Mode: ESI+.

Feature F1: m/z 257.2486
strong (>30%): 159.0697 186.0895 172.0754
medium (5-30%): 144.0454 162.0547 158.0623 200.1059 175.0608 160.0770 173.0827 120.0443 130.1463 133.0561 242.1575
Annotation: Best ion formula, uncertain: C16H33O2+. This spectrum alone may not be enough to confirm it. Much of the strong signal is not assigned to this ion. RT 26.4 min.

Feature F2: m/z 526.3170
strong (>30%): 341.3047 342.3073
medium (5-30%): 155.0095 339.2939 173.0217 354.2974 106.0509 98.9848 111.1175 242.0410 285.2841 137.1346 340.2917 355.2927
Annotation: Likely the lipid LPS 18:0 (C24H48NO9P, [M+H]+). Confidence 0.87. RT 27.4 min.
Assigned peaks: 98.9848 H4O4P+ | 106.0509 C3H8NO3+ | 111.1175 C8H15+ | 155.0095 C3H8O5P+ | 242.0410 C6H13NO7P+ | 341.3047 C21H41O3+ loss of C3H8NO6P | 354.2974 C21H40NO3+ loss of C3H9O6P

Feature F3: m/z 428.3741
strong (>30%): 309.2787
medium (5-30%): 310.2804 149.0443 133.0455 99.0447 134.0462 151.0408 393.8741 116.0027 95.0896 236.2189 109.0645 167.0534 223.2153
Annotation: Best ion formula, uncertain: C25H50NO4+. Confidence 0.55. RT 27.6 min.
Assigned peaks: 99.0447 C5H7O2+ | 109.0645 C7H9O+ | 134.0462 C4H8NO4+ | 309.2787 C20H37O2+ loss of C5H13NO2

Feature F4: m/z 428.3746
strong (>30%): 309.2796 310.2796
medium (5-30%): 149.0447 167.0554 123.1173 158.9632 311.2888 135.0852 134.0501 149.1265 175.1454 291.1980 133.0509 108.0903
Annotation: Best ion formula, uncertain: C25H50NO4+. Much of the strong signal is not assigned to this ion. RT 27.6 min.

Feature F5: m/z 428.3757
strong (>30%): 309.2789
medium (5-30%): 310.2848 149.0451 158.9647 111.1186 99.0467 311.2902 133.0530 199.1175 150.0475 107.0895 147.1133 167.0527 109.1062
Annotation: Best ion formula, uncertain: C25H50NO4+. RT 27.6 min.

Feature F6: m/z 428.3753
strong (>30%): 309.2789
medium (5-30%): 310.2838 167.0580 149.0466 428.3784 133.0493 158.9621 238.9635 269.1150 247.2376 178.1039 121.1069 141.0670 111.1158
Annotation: Best ion formula, uncertain: C25H50NO4+. RT 27.7 min.

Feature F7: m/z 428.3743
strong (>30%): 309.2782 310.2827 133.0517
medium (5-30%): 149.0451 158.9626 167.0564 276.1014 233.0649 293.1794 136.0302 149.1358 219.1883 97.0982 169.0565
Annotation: Best ion formula, uncertain: C25H50NO4+. Much of the strong signal is not assigned to this ion. RT 27.7 min.

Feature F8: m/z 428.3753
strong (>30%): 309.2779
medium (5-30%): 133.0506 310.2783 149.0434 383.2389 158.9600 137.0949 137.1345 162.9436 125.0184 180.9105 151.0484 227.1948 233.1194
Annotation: Best ion formula, uncertain: C25H50NO4+. Confidence 0.86. RT 27.7 min.
Assigned peaks: 133.0506 C5H9O4+ | 137.0949 C9H13O+ | 309.2779 C20H37O2+ loss of C5H13NO2

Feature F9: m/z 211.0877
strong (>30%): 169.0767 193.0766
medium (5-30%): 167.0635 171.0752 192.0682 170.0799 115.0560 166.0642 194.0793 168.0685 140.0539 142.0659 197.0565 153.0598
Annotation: Neutral losses: H2O to 193.0766, C2H2O to 169.0767, CH3NO to 166.0642. Ranked ion formulas (unconfirmed): C13H11N2O+ (45% of fragment height); C12H16ClO+ (44% of fragment height). The first would be C13H10N2O as [M+H]+. Assuming C13H11N2O+: peaks explained: 193.0766 C13H9N2+, 169.0767 C11H9N2+, 166.0642 C12H8N+, 142.0659 C10H8N+. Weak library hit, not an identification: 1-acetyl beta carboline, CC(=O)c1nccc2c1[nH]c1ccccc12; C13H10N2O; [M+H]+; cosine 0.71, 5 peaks. RT 27.8 min.

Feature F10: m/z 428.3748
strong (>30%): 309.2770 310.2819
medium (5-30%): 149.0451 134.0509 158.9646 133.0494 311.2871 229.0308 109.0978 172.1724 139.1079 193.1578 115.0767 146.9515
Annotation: Best ion formula, uncertain: C25H50NO4+. Confidence 0.84. RT 27.8 min.
Assigned peaks: 115.0767 C6H11O2+ | 133.0494 C5H9O4+ | 193.1578 C13H21O+ | 309.2770 C20H37O2+ loss of C5H13NO2

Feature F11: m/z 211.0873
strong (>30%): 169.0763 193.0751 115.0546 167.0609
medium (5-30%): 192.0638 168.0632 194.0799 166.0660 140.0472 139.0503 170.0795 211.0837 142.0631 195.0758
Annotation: Likely 1-acetyl beta carboline, CC(=O)c1nccc2c1[nH]c1ccccc12 (C13H10N2O, [M+H]+). Class: Harmala alkaloids. A better scan would help confirm this. Confidence 0.88. RT 27.8 min.
Candidates for C13H10N2O [M+H]+, with the chance of each: 0.88 1-acetyl beta carboline, CC(=O)c1nccc2c1[nH]c1ccccc12 | 0.12 other
Assigned peaks: 115.0546 C9H7+ loss of C4H4N2O | 166.0660 C12H8N+ loss of CH3NO | 167.0609 C11H7N2+ loss of C2H4O | 169.0763 C11H9N2+ loss of C2H2O | 193.0751 C13H9N2+ loss of H2O

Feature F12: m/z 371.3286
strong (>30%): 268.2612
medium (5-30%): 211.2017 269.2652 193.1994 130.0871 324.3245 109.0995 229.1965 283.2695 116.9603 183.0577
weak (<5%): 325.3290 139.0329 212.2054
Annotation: Best ion formula, uncertain: C21H43N2O3+. A better scan would help confirm this. Confidence 0.87. RT 28.0 min.
Assigned peaks: 130.0871 C6H12NO2+ | 268.2612 C17H34NO+ loss of C4H9NO2

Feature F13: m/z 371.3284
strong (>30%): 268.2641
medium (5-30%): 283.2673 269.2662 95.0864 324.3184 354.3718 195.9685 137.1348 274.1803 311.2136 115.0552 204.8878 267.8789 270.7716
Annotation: Best ion formula, uncertain: C21H43N2O3+. Confidence 0.89. RT 28.1 min.
Assigned peaks: 95.0864 C7H11+ | 115.0552 C9H7+ | 268.2641 C17H34NO+ loss of C4H9NO2

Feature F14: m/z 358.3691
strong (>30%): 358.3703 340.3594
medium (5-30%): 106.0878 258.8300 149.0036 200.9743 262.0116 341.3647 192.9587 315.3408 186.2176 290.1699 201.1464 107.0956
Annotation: Best ion formula, uncertain: C22H48NO2+. RT 28.2 min.

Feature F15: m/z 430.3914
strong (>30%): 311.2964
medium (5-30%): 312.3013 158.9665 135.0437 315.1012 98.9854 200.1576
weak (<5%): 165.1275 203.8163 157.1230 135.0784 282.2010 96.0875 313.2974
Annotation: [M]+ of C25H52NO4; a weak lead is bis(2-hydroxyethyl)-methyl-(2-octadecanoyloxyethyl)azanium, CCCCCCCCCCCCCCCCCC(=O)OCC[N+](C)(CCO)CCO or something close to it. Confidence 0.57. RT 28.8 min.
Candidates, with the chance of each: 0.57 bis(2-hydroxyethyl)-methyl-(2-octadecanoyloxyethyl)azanium, CCCCCCCCCCCCCCCCCC(=O)OCC[N+](C)(CCO)CCO as [M]+ | 0.04 2-(2-prop-2-enoxyethoxy)ethyl octadecanoate, C=CCOCCOCCOC(=O)CCCCCCCCCCCCCCCCC as [M+NH4]+ | 0.03 2-[2-[2-(methylamino)ethoxy]ethoxy]ethyl octadecanoate, CCCCCCCCCCCCCCCCCC(=O)OCCOCCOCCNC as [M+H]+ | 0.36 other
Assigned peaks: 157.1230 C9H17O2+ | 165.1275 C11H17O+ | 311.2964 C20H39O2+ loss of C5H13NO2

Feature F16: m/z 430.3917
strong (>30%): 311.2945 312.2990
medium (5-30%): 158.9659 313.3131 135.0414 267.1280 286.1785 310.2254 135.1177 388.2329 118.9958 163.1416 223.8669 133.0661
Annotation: Best ion formula, uncertain: C25H52NO4+. Confidence 0.63. RT 28.8 min.
Assigned peaks: 133.0661 C9H9O+ | 135.1177 C10H15+ | 311.2945 C20H39O2+ loss of C5H13NO2 | 313.3131 C20H41O2+ loss of C5H11NO2

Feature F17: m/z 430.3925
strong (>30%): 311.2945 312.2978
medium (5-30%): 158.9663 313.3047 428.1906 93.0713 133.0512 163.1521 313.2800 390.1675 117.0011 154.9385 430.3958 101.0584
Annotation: [M]+ of C25H52NO4; a weak lead is bis(2-hydroxyethyl)-methyl-(2-octadecanoyloxyethyl)azanium, CCCCCCCCCCCCCCCCCC(=O)OCC[N+](C)(CCO)CCO or something close to it. A better scan would help confirm this. Confidence 0.56. RT 28.8 min.
Candidates, with the chance of each: 0.56 bis(2-hydroxyethyl)-methyl-(2-octadecanoyloxyethyl)azanium, CCCCCCCCCCCCCCCCCC(=O)OCC[N+](C)(CCO)CCO as [M]+ | 0.03 2-(2-prop-2-enoxyethoxy)ethyl octadecanoate, C=CCOCCOCCOC(=O)CCCCCCCCCCCCCCCCC as [M+NH4]+ | 0.03 2-[2-[2-(methylamino)ethoxy]ethoxy]ethyl octadecanoate, CCCCCCCCCCCCCCCCCC(=O)OCCOCCOCCNC as [M+H]+ | 0.38 other
Assigned peaks: 93.0713 C7H9+ | 101.0584 C5H9O2+ | 133.0512 C5H9O4+ | 311.2945 C20H39O2+ loss of C5H13NO2

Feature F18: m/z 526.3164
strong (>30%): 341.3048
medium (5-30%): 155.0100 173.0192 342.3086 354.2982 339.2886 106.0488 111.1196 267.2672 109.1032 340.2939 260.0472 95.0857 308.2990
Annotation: Likely the lipid LPS 18:0 (C24H48NO9P, [M+H]+). Confidence 0.75. RT 28.8 min.
Assigned peaks: 95.0857 C7H11+ | 106.0488 C3H8NO3+ | 155.0100 C3H8O5P+ | 267.2672 C18H35O+ | 339.2886 C21H39O3+ loss of C3H10NO6P | 341.3048 C21H41O3+ loss of C3H8NO6P | 354.2982 C21H40NO3+ loss of C3H9O6P

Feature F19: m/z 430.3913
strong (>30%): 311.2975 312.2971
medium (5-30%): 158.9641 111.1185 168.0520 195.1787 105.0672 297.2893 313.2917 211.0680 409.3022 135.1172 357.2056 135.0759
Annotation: Best ion formula, uncertain: C25H52NO4+. Confidence 0.56. RT 28.9 min.
Assigned peaks: 111.1185 C8H15+ | 135.1172 C10H15+ | 311.2975 C20H39O2+ loss of C5H13NO2 | 313.2917 C23H37+ loss of C2H15NO4

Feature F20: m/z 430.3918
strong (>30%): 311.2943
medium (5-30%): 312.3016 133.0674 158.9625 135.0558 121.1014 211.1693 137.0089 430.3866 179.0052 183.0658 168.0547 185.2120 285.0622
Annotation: [M]+ of C25H52NO4; a weak lead is bis(2-hydroxyethyl)-methyl-(2-octadecanoyloxyethyl)azanium, CCCCCCCCCCCCCCCCCC(=O)OCC[N+](C)(CCO)CCO or something close to it. A better scan would help confirm this. Confidence 0.56. RT 28.9 min.
Candidates, with the chance of each: 0.56 bis(2-hydroxyethyl)-methyl-(2-octadecanoyloxyethyl)azanium, CCCCCCCCCCCCCCCCCC(=O)OCC[N+](C)(CCO)CCO as [M]+ | 0.03 2-(2-prop-2-enoxyethoxy)ethyl octadecanoate, C=CCOCCOCCOC(=O)CCCCCCCCCCCCCCCCC as [M+NH4]+ | 0.03 2-[2-[2-(methylamino)ethoxy]ethoxy]ethyl octadecanoate, CCCCCCCCCCCCCCCCCC(=O)OCCOCCOCCNC as [M+H]+ | 0.38 other
Assigned peaks: 121.1014 C9H13+ | 211.1693 C13H23O2+ | 311.2943 C20H39O2+ loss of C5H13NO2 | 430.3866 precursor

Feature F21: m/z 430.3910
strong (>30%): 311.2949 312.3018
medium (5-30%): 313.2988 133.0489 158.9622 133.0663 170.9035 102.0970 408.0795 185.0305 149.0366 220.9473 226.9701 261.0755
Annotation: Ranked ion formulas (unconfirmed): C25H52NO4+ (48% of fragment height). Assuming C25H52NO4+: peaks explained: 311.2949 C20H39O2+, 133.0663 C9H9O+, 133.0489 C5H9O4+. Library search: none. RT 29.0 min.

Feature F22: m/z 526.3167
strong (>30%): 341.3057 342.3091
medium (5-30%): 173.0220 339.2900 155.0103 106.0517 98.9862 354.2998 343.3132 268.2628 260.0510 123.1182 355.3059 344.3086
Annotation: Tentatively the lipid LPS 18:0 (C24H48NO9P, [M+H]+). Confidence 0.50. RT 29.1 min.
Assigned peaks: 123.1182 C9H15+ | 155.0103 C3H8O5P+ | 268.2628 C17H34NO+ | 339.2900 C21H39O3+ loss of C3H10NO6P | 341.3057 C21H41O3+ loss of C3H8NO6P | 354.2998 C21H40NO3+ loss of C3H9O6P

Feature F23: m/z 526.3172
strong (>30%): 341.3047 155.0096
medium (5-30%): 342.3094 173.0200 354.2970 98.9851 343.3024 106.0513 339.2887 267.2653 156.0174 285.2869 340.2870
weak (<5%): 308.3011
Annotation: Likely the lipid LPS 18:0 (C24H48NO9P, [M+H]+). Confidence 0.75. RT 29.5 min.
Assigned peaks: 98.9851 H4O4P+ | 106.0513 C3H8NO3+ | 155.0096 C3H8O5P+ | 173.0200 C3H10O6P+ | 339.2887 C21H39O3+ loss of C3H10NO6P | 340.2870 C20H38NO3+ loss of C4H11O6P | 341.3047 C21H41O3+ loss of C3H8NO6P | 354.2970 C21H40NO3+ loss of C3H9O6P

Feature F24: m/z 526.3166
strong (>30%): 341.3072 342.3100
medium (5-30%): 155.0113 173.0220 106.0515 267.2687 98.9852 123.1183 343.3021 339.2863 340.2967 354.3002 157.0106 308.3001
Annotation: Likely the lipid LPS 18:0 (C24H48NO9P, [M+H]+). Confidence 0.75. RT 29.5 min.
Assigned peaks: 98.9852 H4O4P+ | 106.0515 C3H8NO3+ | 123.1183 C9H15+ | 267.2687 C18H35O+ | 339.2863 C21H39O3+ loss of C3H10NO6P | 341.3072 C21H41O3+ loss of C3H8NO6P | 354.3002 C21H40NO3+ loss of C3H9O6P

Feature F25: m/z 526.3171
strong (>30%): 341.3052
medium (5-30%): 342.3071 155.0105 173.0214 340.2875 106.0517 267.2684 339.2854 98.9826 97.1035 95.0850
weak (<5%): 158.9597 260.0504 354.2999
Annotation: Likely the lipid LPS 18:0 (C24H48NO9P, [M+H]+). Confidence 0.71. RT 29.9 min.
Assigned peaks: 95.0850 C7H11+ | 155.0105 C3H8O5P+ | 173.0214 C3H10O6P+ | 267.2684 C18H35O+ | 340.2875 C20H38NO3+ loss of C4H11O6P | 341.3052 C21H41O3+ loss of C3H8NO6P | 354.2999 C21H40NO3+ loss of C3H9O6P

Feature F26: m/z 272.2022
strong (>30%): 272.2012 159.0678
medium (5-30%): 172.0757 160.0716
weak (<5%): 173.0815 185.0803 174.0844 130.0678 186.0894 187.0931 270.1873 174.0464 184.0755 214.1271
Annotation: Likely formula C18H25NO ([M+H]+, ion C18H26NO+). A better scan would help confirm this. Confidence 0.91. RT 29.9 min.
Candidates for C18H25NO [M+H]+, with the chance of each: 0.38 2-Nonylquinolin-4(1h)-One, CCCCCCCCCc1cc(=O)c2ccccc2[nH]1 | 0.62 other
Assigned peaks: 172.0757 C11H10NO+ loss of C7H16 | 272.2012 precursor

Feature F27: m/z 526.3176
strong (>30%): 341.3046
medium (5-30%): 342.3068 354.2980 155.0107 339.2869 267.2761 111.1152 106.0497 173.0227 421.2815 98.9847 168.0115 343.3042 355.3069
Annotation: Tentatively the lipid LPS 18:0 (C24H48NO9P, [M+H]+). Confidence 0.50. RT 30.1 min.
Assigned peaks: 98.9847 H4O4P+ | 106.0497 C3H8NO3+ | 155.0107 C3H8O5P+ | 339.2869 C21H39O3+ loss of C3H10NO6P | 341.3046 C21H41O3+ loss of C3H8NO6P | 354.2980 C21H40NO3+ loss of C3H9O6P

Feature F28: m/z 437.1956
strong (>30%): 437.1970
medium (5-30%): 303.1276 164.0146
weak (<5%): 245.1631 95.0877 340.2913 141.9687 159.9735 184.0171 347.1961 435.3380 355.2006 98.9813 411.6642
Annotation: Best ion formula, uncertain: C24H30NaO6+. Another ion of the same compound would help confirm this. RT 30.1 min.

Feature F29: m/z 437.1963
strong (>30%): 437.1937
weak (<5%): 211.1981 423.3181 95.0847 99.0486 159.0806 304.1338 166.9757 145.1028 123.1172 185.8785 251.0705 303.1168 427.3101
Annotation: Best ion formula, uncertain: C24H30NaO6+. Another ion of the same compound would help confirm this. RT 30.2 min.

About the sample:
Organism: Pseudomonas aeruginosa
MS platform: maXis
Preparation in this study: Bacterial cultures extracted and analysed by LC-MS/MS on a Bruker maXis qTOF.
Strain: PAO1 phzF2 transposon mutant
Genotype: phzF2 transposon insertion mutant
Study: Paeruginosa PAO1 - PhzF2 metabolomics
